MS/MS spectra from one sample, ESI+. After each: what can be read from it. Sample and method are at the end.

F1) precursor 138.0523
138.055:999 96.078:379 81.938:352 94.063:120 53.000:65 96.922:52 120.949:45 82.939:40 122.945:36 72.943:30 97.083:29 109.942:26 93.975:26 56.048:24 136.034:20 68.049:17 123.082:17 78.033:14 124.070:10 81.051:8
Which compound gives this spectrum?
Tentative composition C7H8NO2+. Eluted at 0.1 min.

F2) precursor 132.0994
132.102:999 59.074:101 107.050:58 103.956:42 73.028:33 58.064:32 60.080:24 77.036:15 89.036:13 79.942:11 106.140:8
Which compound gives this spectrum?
Fragments with one fitting formula: 73.028 C3H5O2+, 58.064 C3H8N+. Eluted at 0.3 min.

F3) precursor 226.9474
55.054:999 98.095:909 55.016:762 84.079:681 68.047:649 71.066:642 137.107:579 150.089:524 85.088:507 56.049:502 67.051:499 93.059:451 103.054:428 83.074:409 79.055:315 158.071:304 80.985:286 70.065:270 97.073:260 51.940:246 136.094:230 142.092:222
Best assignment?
Unknown. Eluted at 0.4 min.

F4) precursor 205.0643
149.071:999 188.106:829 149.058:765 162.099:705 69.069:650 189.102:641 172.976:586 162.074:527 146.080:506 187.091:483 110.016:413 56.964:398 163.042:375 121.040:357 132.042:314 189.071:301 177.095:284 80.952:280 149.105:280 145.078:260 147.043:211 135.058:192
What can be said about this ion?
Fragments with one fitting formula: 146.080 C6H12NO3+, 69.069 C5H9+. Eluted at 0.4 min.

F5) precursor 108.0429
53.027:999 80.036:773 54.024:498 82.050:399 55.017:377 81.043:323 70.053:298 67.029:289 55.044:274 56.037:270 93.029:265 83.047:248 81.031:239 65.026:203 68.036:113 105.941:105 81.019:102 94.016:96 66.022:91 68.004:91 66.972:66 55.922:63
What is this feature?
Tentative composition C6H6NO+. This scan alone may not settle the call. Much of the strong signal is not assigned to this ion. Eluted at 0.4 min.

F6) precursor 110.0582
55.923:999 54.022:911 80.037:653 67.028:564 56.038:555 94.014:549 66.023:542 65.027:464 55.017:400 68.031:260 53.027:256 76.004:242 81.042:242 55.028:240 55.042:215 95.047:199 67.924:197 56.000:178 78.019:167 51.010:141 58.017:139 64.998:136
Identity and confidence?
Fragments with one fitting formula: 67.028 C3H3N2+, 55.017 C3H3O+. Eluted at 0.5 min.

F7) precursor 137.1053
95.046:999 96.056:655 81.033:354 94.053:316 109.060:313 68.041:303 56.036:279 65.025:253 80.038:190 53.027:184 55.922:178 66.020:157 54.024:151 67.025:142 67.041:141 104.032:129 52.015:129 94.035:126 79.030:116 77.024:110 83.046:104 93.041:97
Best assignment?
Tentative composition C8H13N2+. This scan alone may not settle the call. Much of the strong signal is not assigned to this ion. Eluted at 0.5 min.

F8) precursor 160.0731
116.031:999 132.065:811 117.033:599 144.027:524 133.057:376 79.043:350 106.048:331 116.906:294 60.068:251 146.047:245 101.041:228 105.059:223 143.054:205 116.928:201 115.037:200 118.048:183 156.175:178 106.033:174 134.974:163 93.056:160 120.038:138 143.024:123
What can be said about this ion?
Tentative composition C8H11NNaO+. This scan alone may not settle the call. Eluted at 0.6 min.

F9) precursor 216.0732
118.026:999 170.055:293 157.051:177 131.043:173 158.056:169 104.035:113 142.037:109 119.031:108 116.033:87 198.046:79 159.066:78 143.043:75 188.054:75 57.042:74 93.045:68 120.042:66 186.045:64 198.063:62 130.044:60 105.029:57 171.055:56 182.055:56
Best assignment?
Candidate ion formulas, none certain: C6H10N5O4+ (score 0.45, explains 75%). Fragments with one fitting formula: 143.043 C5H7N2O3+. Eluted at 0.6 min.

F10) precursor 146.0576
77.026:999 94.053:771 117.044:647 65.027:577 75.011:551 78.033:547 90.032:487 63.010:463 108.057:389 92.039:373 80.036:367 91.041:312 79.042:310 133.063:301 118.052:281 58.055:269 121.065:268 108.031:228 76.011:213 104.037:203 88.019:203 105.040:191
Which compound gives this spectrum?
Ion formula C7H9NNaO+; adduct and structure open. This scan alone may not settle the call. Much of the strong signal is not assigned to this ion. Eluted at 0.7 min.

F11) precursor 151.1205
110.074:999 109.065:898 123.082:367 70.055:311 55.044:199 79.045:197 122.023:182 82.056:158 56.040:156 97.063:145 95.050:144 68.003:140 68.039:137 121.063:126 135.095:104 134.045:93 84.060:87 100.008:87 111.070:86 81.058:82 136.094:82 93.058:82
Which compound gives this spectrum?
Unknown. Eluted at 0.8 min.

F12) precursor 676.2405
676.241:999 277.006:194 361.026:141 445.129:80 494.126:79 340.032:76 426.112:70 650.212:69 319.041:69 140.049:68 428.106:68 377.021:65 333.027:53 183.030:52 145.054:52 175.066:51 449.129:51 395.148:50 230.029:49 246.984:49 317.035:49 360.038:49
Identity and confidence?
Candidate ion formulas, none certain: C33H42NO12S+ (score 0.12, explains 95%). Eluted at 0.9 min.

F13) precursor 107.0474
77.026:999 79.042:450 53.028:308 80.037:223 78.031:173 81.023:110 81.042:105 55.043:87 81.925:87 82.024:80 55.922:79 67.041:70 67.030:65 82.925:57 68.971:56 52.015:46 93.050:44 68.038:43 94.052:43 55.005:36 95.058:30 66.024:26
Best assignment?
Neutral losses: HCN to 80.037. Fragments with one fitting formula: 67.030 C3H3N2+. Eluted at 0.9 min.

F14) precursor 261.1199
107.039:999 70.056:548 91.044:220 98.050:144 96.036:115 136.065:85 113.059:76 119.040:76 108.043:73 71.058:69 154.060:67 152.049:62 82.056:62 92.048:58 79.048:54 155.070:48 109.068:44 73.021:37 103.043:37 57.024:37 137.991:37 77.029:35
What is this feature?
Tentative composition C14H17N2O3+. This scan alone may not settle the call. Much of the strong signal is not assigned to this ion. Eluted at 1.0 min.

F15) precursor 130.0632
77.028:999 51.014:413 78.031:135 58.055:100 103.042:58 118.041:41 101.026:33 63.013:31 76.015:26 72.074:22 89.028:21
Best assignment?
Ion formula C9H8N+; adduct and structure open. This scan alone may not settle the call. Much of the strong signal is not assigned to this ion. Eluted at 1.0 min.

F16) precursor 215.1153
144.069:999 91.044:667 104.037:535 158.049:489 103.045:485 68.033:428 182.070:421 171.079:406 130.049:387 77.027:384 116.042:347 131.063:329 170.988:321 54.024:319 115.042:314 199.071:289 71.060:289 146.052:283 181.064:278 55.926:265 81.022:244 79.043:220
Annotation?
Fragments with one fitting formula: 71.060 C3H7N2+. Eluted at 1.1 min.

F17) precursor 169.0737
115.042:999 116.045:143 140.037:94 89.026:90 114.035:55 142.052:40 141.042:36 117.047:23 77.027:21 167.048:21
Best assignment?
Likely formula C11H8N2 ([M+H]+, ion C11H9N2+). This scan alone may not settle the call. Eluted at 1.1 min.
Chance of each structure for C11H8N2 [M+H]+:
- Norharman, c1ccc2c(c1)[nH]c1cnccc12, p=0.31
- Carboline, c1ccc2c(c1)[nH]c1ncccc12, p=0.12
- 5-Carboline, c1ccc2c(c1)[nH]c1ccncc12, p=0.04
- other, p=0.53

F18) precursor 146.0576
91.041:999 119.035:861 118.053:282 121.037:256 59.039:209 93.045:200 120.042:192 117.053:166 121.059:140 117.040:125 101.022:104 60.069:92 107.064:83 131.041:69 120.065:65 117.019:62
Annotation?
Likely formula C7H9NO ([M+Na]+, ion C7H9NNaO+). This scan alone may not settle the call. Eluted at 1.1 min.
Chance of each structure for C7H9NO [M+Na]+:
- 2-Acetyl-1-methylpyrrole, CC(=O)c1cccn1C, p=0.07
- o-Anisidine, COc1ccccc1N, p=0.04
- 4-Ethyl-1H-pyrrole-2-carbaldehyde, CCc1c[nH]c(C=O)c1, p=0.03
- other, p=0.86
Fragment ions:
- m/z 120.042 C5H7NNaO+

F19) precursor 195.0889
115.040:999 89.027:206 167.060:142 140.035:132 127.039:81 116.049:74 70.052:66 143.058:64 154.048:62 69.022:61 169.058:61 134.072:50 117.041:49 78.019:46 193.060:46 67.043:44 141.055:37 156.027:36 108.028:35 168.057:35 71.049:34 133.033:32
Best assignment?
Tentative composition C13H11N2+. This scan alone may not settle the call. Eluted at 1.1 min.
Fragment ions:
- m/z 167.060 C11H7N2+
- m/z 116.049 C8H6N+

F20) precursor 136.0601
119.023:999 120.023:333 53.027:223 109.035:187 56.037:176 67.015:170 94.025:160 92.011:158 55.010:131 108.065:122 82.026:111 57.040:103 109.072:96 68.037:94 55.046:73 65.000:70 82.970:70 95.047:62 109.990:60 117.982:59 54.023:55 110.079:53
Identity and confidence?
Tentative composition C5H6N5+. This scan alone may not settle the call. Eluted at 1.2 min.

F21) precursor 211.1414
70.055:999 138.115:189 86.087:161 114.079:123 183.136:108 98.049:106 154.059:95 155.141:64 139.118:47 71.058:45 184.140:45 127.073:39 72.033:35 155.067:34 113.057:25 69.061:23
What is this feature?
Tentative composition C11H19N2O2+. This scan alone may not settle the call. Much of the strong signal is not assigned to this ion. Eluted at 1.2 min.

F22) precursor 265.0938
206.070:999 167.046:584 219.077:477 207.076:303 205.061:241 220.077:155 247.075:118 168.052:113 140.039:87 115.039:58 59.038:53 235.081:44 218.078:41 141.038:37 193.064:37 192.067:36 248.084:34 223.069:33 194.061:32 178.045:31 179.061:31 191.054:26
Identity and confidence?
Tentative composition C16H13N2O2+. This scan alone may not settle the call. Much of the strong signal is not assigned to this ion. Eluted at 1.3 min.

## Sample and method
Source: Antarctic bacteria
Mass spectrometer: Agilent QTOF
Study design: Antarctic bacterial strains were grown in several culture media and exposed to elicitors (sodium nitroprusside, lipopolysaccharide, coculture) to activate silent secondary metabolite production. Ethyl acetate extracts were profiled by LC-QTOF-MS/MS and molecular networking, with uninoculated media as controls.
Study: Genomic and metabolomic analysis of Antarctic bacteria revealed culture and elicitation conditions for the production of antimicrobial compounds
Keywords: Metabolome, Antarctic, Bacteria
Accession: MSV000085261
